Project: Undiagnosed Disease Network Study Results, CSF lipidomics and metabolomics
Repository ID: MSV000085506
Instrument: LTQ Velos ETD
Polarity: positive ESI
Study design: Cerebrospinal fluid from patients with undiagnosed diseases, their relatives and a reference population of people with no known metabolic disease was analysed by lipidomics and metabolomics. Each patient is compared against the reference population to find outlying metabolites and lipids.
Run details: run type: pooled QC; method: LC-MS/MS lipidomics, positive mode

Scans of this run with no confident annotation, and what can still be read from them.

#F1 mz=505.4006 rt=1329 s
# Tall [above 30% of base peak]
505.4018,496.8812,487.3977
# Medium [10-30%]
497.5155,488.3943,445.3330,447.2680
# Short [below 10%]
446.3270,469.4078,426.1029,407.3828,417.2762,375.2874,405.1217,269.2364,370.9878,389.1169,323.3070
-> Best ion formula, uncertain: C30H53N2O4+. This scan alone may not settle the call.

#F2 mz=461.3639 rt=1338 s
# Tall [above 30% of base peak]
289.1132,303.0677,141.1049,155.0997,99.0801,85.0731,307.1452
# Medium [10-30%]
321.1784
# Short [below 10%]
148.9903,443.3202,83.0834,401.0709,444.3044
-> Best ion formula, uncertain: C29H49O4+. This scan alone may not settle the call. Some main peaks are unassigned, so the spectrum may be mixed.

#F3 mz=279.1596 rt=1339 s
# Tall [above 30% of base peak]
149.0239 [C8H5O3+]
# Medium [10-30%]
279.1573 [C16H23O4+ (precursor)]
-> Tentatively Dibutyl phthalate, CCCCOC(=O)c1ccccc1C(=O)OCCCC or a related isomer (C16H22O4, [M+H]+). Estimated probability 0.60.
Structure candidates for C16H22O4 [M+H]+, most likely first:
  Dibutyl phthalate, CCCCOC(=O)c1ccccc1C(=O)OCCCC (0.39)
  Diisobutyl phthalate, CC(C)COC(=O)c1ccccc1C(=O)OCC(C)C (0.06)
  Octyl hydrogen phthalate, CCCCCCCCOC(=O)c1ccccc1C(=O)O (0.06)
  Butyl isobutyl phthalate, CCCCOC(=O)c1ccccc1C(=O)OCC(C)C (0.04)
  not listed (0.45)

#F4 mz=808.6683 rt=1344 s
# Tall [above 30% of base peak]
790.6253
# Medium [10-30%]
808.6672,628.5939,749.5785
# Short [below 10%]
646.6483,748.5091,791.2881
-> Best ion formula, uncertain: C48H90NO8+. This scan alone may not settle the call.

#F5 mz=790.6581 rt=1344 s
# Tall [above 30% of base peak]
262.2541 [C18H32N+]
# Medium [10-30%]
264.2695 [C18H34N+],280.2646 [C18H34NO+],250.2541 [C17H32N+]
# Short [below 10%]
612.6097 [C42H78NO+],628.6057 [C42H78NO2+],610.5948,282.2804
-> Tentatively the lipid HexCer 42:3;O2 (C48H89NO8, [M+H-H2O]+). Estimated probability 0.57.

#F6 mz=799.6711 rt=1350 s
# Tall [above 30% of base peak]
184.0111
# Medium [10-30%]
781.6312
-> Ion formula C46H92N2O6P+; adduct and structure open. This scan alone may not settle the call.

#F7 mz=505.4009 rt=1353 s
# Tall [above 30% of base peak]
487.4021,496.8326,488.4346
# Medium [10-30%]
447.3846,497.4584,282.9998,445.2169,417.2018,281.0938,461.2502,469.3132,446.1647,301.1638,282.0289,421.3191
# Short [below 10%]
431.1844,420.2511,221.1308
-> Best ion formula, uncertain: C30H53N2O4+. This scan alone may not settle the call.

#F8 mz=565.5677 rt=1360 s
# Tall [above 30% of base peak]
310.3116 [C20H40NO+],282.2804 [C18H36NO+],299.3071 [C18H39N2O+],327.3383 [C20H43N2O+]
# Medium [10-30%]
309.3280 [C20H41N2+],281.2965 [C18H37N2+]
# Short [below 10%]
565.5690 [C36H73N2O2+ (precursor)]
-> [M+H]+ of C36H72N2O2; probably N-[2-(hexadecanoylamino)ethyl]octadecanamide, CCCCCCCCCCCCCCCCCC(=O)NCCNC(=O)CCCCCCCCCCCCCCC or a near isomer. Estimated probability 0.73.
Structure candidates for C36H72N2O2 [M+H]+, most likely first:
  N-[2-(hexadecanoylamino)ethyl]octadecanamide, CCCCCCCCCCCCCCCCCC(=O)NCCNC(=O)CCCCCCCCCCCCCCC (0.73)
  not listed (0.27)

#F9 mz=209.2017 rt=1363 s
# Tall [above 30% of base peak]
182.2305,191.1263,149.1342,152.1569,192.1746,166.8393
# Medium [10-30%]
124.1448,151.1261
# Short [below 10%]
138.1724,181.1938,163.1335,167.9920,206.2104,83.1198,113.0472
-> Neutral losses: NH3 to 192.1746.

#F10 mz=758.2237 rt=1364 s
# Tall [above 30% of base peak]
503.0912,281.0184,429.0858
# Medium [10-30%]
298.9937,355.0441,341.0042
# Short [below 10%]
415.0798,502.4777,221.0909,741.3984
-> Reads as siloxane background ion. This scan alone may not settle the call. Estimated probability 0.93.

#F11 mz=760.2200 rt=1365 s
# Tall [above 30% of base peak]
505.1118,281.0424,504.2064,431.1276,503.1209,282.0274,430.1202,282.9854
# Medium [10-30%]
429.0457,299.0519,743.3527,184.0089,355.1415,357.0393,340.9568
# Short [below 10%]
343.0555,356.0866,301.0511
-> Reads as siloxane background ion. This scan alone may not settle the call. Estimated probability 0.93.

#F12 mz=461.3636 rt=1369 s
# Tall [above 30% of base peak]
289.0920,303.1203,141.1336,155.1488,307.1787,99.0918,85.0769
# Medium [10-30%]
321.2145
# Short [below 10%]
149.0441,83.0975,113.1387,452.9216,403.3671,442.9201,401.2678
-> Ion formula C29H49O4+; adduct and structure open. This scan alone may not settle the call. Some main peaks are unassigned, so the spectrum may be mixed.

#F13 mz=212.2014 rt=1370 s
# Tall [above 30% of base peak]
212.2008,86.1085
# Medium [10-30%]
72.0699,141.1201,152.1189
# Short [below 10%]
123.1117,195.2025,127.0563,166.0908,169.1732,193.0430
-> Best ion formula, uncertain: C13H26NO+. This scan alone may not settle the call.

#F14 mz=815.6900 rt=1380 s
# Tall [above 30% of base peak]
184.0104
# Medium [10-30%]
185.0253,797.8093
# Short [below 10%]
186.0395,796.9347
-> Best ion formula, uncertain: C47H94N2O6P+. What was isolated is the M+2 isotope of that ion.

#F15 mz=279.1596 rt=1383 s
# Tall [above 30% of base peak]
149.0238 [C8H5O3+]
# Short [below 10%]
279.1581 [C16H23O4+ (precursor)]
-> Tentatively Dibutyl phthalate, CCCCOC(=O)c1ccccc1C(=O)OCCCC or a related isomer (C16H22O4, [M+H]+). Class: Benzene and substituted derivatives. Estimated probability 0.53.
Structure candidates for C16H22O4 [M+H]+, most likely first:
  Dibutyl phthalate, CCCCOC(=O)c1ccccc1C(=O)OCCCC (0.53)
  Diisobutyl phthalate, CC(C)COC(=O)c1ccccc1C(=O)OCC(C)C (0.06)
  Octyl hydrogen phthalate, CCCCCCCCOC(=O)c1ccccc1C(=O)O (0.06)
  not listed (0.35)

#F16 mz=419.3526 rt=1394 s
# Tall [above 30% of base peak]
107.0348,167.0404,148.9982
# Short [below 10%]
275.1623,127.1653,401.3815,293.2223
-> Best ion formula, uncertain: C27H47O3+. This scan alone may not settle the call. Some main peaks are unassigned, so the spectrum may be mixed.

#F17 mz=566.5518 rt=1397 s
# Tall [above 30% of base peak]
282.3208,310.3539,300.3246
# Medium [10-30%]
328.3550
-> Ion formula C36H72NO3+; adduct and structure open. This scan alone may not settle the call. Some main peaks are unassigned, so the spectrum may be mixed.

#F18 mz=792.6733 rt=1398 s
# Tall [above 30% of base peak]
612.5941 [C38H78NO4+],264.2611,630.6084
# Medium [10-30%]
614.6104 [C38H80NO4+]
# Short [below 10%]
600.6077
-> Probably HexCer 42:2;O2, C48H91NO8, as [M+H-H2O]+. Estimated probability 0.72.

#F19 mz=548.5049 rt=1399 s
# Tall [above 30% of base peak]
107.0493 [C7H7O+],149.0603 [C9H9O2+]
# Medium [10-30%]
167.0709 [C9H11O3+],163.1131 [C11H15O+]
# Short [below 10%]
345.1364,283.6981,292.9180,209.0455,535.9273,364.6937,106.0825,477.4277,158.0605,538.4269,226.7570,98.9343
-> [M+NH4]+ of C35H62O3; probably Irganox 1076, CCCCCCCCCCCCCCCCCCOC(=O)CCc1cc(C(C)(C)C)c(O)c(C(C)(C)C)c1 or a near isomer. Class: Fatty Acyls. Estimated probability 0.79.
Structure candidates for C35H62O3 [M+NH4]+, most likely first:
  Irganox 1076, CCCCCCCCCCCCCCCCCCOC(=O)CCc1cc(C(C)(C)C)c(O)c(C(C)(C)C)c1 (0.79)
  not listed (0.21)

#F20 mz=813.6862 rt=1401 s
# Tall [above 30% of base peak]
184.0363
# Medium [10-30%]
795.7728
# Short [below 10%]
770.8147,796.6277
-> Best ion formula, uncertain: C47H94N2O6P+. This scan alone may not settle the call.

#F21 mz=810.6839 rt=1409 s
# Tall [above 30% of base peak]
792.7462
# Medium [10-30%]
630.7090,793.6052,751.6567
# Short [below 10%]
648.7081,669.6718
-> Ion formula C48H92NO8+; adduct and structure open. This scan alone may not settle the call. Some main peaks are unassigned, so the spectrum may be mixed.

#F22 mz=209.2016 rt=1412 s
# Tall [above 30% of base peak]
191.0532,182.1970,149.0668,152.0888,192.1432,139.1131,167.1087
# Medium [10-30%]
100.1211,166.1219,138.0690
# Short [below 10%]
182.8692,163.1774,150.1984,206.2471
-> Ion formula C13H25N2+; adduct and structure open. This scan alone may not settle the call.

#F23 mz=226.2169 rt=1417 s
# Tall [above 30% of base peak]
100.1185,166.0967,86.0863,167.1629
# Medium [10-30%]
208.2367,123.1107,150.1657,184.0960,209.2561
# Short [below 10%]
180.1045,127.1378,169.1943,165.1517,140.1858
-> Best ion formula, uncertain: C14H28NO+. This scan alone may not settle the call.

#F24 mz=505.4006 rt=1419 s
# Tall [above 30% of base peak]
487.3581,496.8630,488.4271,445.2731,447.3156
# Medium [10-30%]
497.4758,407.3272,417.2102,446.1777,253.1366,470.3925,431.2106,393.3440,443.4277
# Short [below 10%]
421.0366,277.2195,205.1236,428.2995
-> Best ion formula, uncertain: C30H53N2O4+. This scan alone may not settle the call.

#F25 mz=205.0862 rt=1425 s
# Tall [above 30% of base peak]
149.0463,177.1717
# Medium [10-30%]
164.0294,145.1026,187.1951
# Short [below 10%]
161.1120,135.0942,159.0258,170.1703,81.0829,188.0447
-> Best ion formula, uncertain: C12H13O3+. This scan alone may not settle the call. Some main peaks are unassigned, so the spectrum may be mixed.
